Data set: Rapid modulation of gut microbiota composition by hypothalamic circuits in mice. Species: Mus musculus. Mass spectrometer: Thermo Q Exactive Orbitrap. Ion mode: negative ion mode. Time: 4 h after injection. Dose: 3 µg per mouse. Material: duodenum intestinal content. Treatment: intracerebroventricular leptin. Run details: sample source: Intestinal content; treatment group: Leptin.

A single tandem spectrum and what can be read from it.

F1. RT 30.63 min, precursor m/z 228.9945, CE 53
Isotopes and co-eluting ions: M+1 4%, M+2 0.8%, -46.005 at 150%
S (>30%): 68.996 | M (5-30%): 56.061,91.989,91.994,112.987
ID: Ion formula probably C4H3F6O4-. This scan alone may not settle the call.
Fragment ions: 68.996 CF3- loss of C3H3F3O4
